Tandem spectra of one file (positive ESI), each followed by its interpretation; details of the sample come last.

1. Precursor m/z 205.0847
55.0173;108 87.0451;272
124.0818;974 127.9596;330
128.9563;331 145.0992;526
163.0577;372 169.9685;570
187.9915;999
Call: Low-mass fragments fit 87.0451 C4H7O2+, 55.0173 C3H3O+. Elutes at 383 s.

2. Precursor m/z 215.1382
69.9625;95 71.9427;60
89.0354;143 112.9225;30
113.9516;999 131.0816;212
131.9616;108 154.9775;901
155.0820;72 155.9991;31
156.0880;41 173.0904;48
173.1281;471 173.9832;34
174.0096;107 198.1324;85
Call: Tentative composition C10H19N2O3+. This ion alone may not settle the call. Some main peaks are unassigned, so the spectrum may be mixed. Elutes at 388 s.

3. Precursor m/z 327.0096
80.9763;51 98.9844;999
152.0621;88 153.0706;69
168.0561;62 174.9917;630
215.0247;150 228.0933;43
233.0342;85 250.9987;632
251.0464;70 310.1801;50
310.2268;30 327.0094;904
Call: C9H19Cl3O4P+; most likely C9H18Cl3O4P as [M+H]+. No structure assigned. Likely class: Organic phosphoric acids and derivatives. Elutes at 397 s.
Candidates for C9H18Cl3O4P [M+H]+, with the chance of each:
  Tris(1-chloro-2-propyl)phosphate, CC(CCl)OP(=O)(OC(C)CCl)OC(C)CCl (0.15)
  Tris(3-chloropropyl) phosphate, O=P(OCCCCl)(OCCCCl)OCCCCl (0.03)
  not listed (0.82)

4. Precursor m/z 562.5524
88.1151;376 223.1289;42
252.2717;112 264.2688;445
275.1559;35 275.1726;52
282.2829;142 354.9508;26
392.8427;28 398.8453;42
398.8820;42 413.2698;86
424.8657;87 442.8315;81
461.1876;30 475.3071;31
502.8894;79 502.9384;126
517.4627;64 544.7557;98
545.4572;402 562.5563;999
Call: Tentative composition C37H72NO2+. A better scan would help confirm this. Elutes at 466 s.

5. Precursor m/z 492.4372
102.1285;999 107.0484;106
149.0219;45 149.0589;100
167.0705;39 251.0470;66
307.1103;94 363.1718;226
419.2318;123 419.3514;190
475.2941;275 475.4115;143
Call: Main product ions: 475.4115 C31H55O3+, 419.3514 C27H47O3+. Tentative composition C31H58NO3+. Elutes at 486 s.

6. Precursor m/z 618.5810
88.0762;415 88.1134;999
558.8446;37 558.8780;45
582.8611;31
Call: The ion is C38H77NNaO3+. This ion alone may not settle the call. Elutes at 493 s.

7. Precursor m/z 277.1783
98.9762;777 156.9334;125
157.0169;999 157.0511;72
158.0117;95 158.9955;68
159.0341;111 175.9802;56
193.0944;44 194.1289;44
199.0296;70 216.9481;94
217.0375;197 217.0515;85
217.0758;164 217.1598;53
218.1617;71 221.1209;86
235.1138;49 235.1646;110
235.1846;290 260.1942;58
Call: Reads as calcium adduct ion (CaC11H29N2O3+). Elutes at 528 s.

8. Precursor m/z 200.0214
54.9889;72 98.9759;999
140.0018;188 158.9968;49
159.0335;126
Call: Reads as calcium adduct ion (CaC6H10NO4+). Elutes at 723 s.

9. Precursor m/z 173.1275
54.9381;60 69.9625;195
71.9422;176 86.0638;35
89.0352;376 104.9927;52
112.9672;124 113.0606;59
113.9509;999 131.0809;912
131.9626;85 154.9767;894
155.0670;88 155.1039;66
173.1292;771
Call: Peaks explained: 131.0809 C5H11N2O2+, 89.0352 C2H5N2O2+. Tentative composition C8H17N2O2+. Elutes at 749 s.

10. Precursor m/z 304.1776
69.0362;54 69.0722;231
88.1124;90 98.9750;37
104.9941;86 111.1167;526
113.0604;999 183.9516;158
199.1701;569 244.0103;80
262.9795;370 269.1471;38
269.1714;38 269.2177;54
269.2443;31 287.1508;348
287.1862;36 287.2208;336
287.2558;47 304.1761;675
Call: Fragments: 199.1701 C12H23O2+, 113.0604 C6H9O2+. Tentatively C=C(C)C(=O)OCCOCCOCCOC(=O)C(=C)C or a related isomer (C14H22O6, [M+NH4]+). Elutes at 773 s.
Candidates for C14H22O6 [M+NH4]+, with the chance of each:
  C=C(C)C(=O)OCCOCCOCCOC(=O)C(=C)C (0.38)
  not listed (0.62)

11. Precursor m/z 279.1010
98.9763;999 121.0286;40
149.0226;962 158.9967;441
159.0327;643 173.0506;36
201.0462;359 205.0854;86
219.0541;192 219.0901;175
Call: Reads as calcium adduct ion (CaC10H20N2O3Na+). Elutes at 781 s.

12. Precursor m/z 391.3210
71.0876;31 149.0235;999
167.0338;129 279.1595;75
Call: C25H43O3+; most likely C25H42O3 as [M+H]+. No structure assigned. Elutes at 808 s.

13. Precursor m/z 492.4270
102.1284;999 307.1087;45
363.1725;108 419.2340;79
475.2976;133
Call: Formula candidates: C27H58NO6+, score 0.38. Low-mass fragments fit 102.1284 C6H16N+. Elutes at 938 s.

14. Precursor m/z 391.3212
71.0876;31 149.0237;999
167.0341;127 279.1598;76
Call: C25H43O3+; most likely C25H42O3 as [M+H]+. No structure assigned. Elutes at 960 s.

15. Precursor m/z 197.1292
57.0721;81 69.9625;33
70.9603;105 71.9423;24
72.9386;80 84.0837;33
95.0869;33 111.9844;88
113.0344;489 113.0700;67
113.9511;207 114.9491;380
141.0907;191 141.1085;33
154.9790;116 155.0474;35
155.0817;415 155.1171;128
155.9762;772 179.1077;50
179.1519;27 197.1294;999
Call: Tentative composition C10H17N2O2+. The call may need more than this one scan. Elutes at 979 s.

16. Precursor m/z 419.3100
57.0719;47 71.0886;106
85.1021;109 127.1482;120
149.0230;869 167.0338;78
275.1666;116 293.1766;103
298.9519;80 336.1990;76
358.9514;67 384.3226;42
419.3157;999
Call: Low-mass fragments fit 127.1482 C9H19+, 85.1021 C6H13+. Elutes at 1001 s.

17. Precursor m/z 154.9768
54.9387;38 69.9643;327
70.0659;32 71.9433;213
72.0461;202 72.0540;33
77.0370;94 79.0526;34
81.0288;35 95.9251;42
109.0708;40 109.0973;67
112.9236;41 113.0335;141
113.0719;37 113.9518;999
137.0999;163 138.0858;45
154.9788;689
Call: Reads as inorganic or metal-containing ion. Elutes at 1110 s.

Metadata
Source given for the study: Homo sapiens
Study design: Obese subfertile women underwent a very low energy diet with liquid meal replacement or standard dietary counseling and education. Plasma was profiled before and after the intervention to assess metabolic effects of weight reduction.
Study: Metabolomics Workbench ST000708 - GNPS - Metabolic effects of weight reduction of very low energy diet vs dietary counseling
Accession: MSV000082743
